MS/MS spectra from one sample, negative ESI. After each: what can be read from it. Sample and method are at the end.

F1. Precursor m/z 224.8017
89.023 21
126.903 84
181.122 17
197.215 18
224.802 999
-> Likely inorganic or metal-containing ion. This scan alone may not settle the call. (p = 0.78). It comes off at 429 s. Collision energy 25.

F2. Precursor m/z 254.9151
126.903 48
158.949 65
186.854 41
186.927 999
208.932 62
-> Likely inorganic or metal-containing ion. (p = 0.80) The spectrum may be mixed. It comes off at 429 s. Collision energy 25.

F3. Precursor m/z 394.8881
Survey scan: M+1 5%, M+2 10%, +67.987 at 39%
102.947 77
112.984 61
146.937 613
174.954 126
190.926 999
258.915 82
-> Likely inorganic or metal-containing ion. (p = 0.80). It comes off at 430 s. Collision energy 25.

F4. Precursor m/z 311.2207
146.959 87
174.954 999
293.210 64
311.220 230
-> Ion formula probably C18H31O4-. Much of the strong signal is not assigned to this ion. The spectrum may be mixed. It comes off at 430 s. Collision energy 25.

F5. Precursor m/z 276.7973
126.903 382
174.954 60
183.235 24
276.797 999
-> Likely inorganic or metal-containing ion. This scan alone may not settle the call. (p = 0.78). It comes off at 430 s. Collision energy 25.

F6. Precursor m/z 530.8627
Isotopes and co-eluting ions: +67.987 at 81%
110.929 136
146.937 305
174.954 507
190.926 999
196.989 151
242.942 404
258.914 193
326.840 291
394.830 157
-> Likely inorganic or metal-containing ion. (p = 0.80). It comes off at 431 s. Collision energy 25.

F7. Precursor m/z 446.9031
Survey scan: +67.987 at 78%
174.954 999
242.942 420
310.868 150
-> Likely inorganic or metal-containing ion. (p = 0.80). It comes off at 431 s. Collision energy 25.

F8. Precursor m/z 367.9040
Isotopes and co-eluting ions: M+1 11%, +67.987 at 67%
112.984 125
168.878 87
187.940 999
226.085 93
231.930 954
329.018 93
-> Likely inorganic or metal-containing ion. (p = 0.80). It comes off at 432 s. Collision energy 25.

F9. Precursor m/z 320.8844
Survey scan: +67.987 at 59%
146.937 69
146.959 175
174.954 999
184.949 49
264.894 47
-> Likely inorganic or metal-containing ion. (p = 0.80). It comes off at 432 s. Collision energy 25.

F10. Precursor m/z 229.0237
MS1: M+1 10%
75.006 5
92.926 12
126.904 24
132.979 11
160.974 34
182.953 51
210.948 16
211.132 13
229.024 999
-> Likely inorganic or metal-containing ion. (p = 0.80). It comes off at 432 s. Collision energy 25.

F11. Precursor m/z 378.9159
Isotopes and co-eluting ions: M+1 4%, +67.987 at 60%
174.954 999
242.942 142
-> Likely inorganic or metal-containing ion. (p = 0.80). It comes off at 433 s. Collision energy 25.

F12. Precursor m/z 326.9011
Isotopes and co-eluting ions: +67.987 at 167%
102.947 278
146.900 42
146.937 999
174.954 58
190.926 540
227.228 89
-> Likely inorganic or metal-containing ion. (p = 0.80). It comes off at 433 s. Collision energy 25.

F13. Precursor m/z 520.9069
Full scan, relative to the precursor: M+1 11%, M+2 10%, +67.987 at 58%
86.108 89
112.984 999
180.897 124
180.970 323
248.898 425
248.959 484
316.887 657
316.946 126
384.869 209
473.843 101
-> Likely inorganic or metal-containing ion. (p = 0.80). It comes off at 433 s. Collision energy 25.

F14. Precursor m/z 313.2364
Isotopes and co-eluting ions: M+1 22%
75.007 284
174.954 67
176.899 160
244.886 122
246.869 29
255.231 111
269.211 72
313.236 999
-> Ion formula probably C18H33O4-. It comes off at 433 s. Collision energy 25.

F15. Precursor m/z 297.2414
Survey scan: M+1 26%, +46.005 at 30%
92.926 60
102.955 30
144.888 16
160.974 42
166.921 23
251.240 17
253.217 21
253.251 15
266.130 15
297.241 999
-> Likely inorganic or metal-containing ion. (p = 0.80). It comes off at 433 s. Collision energy 25.

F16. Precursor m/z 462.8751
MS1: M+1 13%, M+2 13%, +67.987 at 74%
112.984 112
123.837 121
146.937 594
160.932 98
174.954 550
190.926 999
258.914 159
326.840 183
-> Likely inorganic or metal-containing ion. (p = 0.80). It comes off at 433 s. Collision energy 25.

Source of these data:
Sample origin: Mus musculus
Instrument: Thermo Q Exactive Plus Orbitrap
Study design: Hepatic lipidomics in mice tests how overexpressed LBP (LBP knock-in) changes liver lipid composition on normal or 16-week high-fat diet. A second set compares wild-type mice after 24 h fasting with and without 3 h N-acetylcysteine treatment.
Sample metadata: genotype: LBP overexpression knock-in (LBP KI/KI); material: liver; treatment: normal diet; method: negative mode, reversed phase C18; time: 16 weeks
Data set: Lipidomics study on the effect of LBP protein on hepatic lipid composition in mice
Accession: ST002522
